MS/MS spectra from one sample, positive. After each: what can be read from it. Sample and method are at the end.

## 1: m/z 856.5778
856.5811;3 <C48H84NNaO8P+ precursor>
797.5081;15 <C45H75NaO8P+ (loss of C3H9N)>
673.5150;100
651.5336;19 <C43H71O4+>
513.2368;4
469.2684;2
146.9815;34 <C2H5NaO4P+>
Tentatively the lipid PC 40:6 (C48H84NO8P, [M+Na]+). Retention 1206 s.

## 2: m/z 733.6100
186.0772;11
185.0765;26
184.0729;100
Ion formula probably C41H84N2O6P+. What was isolated is the M+2 isotope of that ion. Retention 1214 s.

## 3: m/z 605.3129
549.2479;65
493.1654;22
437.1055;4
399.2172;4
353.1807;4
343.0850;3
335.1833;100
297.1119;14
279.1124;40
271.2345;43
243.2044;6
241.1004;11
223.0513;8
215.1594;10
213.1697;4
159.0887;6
Ion formula C33H51O6P2+; adduct and structure open. This scan alone may not settle the call. Retention 1218 s.

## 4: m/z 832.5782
832.5816;5 <C46H84NNaO8P+ precursor>
773.5073;17 <C43H75NaO8P+ (loss of C3H9N)>
649.5154;100
627.5331;15
489.2366;5 <C25H39NaO6P+>
341.3040;8 <C21H41O3+>
146.9814;40 <C2H5NaO4P+>
Tentatively the lipid PC 38:4 (C46H84NO8P, [M+Na]+). Retention 1232 s.

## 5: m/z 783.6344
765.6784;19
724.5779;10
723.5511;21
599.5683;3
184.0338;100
Ion formula probably C45H88N2O6P+. This scan alone may not settle the call. Much of the strong signal is not assigned to this ion. Retention 1234 s.

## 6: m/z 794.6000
735.5568;6
734.5830;16 <C44H81NO5P+ (loss of C2H4O2)>
653.5797;79
652.6005;56 <C44H78NO2+ (loss of C2H7O5P)>
651.6408;9
184.0500;100
Ion formula probably C46H85NO7P+. Retention 1235 s.

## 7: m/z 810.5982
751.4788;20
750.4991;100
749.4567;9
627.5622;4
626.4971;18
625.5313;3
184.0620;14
Ion formula C46H85NO8P+; adduct and structure open. Much of the strong signal is not assigned to this ion. Retention 1247 s.

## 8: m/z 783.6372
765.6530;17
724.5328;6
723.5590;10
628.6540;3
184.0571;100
Ion formula probably C45H88N2O6P+. This scan alone may not settle the call. Much of the strong signal is not assigned to this ion. Retention 1258 s.

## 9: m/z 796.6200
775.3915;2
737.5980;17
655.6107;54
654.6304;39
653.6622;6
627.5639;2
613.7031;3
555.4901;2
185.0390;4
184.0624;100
Ion formula probably C46H87NO7P+. This scan alone may not settle the call. Much of the strong signal is not assigned to this ion. Retention 1259 s.

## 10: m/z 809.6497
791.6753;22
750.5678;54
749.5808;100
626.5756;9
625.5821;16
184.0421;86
Ion formula probably C47H90N2O6P+. This scan alone may not settle the call. Retention 1264 s.

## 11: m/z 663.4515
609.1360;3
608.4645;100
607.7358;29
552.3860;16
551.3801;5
Ion formula C42H64O4P+; adduct and structure open. This scan alone may not settle the call. Much of the strong signal is not assigned to this ion. Retention 1266 s.

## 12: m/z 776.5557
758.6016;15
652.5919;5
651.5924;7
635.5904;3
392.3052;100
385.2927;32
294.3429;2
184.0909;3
Ion formula C45H79NO7P+; adduct and structure open. Class: Glycerophospholipids. This scan alone may not settle the call. Retention 1281 s.

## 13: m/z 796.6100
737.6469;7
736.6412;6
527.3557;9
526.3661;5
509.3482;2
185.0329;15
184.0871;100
Ion formula probably C46H85NO7P+. What was isolated is the M+2 isotope of that ion. Retention 1284 s.

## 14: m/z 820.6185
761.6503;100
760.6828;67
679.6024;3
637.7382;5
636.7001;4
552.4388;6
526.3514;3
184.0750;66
Ion formula probably C48H87NO7P+. Retention 1288 s.

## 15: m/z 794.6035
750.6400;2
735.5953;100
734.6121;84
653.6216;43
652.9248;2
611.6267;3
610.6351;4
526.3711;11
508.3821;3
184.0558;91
Ion formula probably C46H85NO7P+. This scan alone may not settle the call. Retention 1290 s.

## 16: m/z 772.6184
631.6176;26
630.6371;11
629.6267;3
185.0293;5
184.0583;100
Ion formula probably C44H87NO7P+. This scan alone may not settle the call. Retention 1295 s.

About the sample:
Species: Homo sapiens
Mass spectrometer: LTQ Velos ETD
Study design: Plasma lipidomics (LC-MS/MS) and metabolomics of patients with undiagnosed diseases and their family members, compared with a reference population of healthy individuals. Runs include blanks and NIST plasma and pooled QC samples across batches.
Material: blood plasma
Method: LC-MS/MS lipidomics, positive mode
Clinical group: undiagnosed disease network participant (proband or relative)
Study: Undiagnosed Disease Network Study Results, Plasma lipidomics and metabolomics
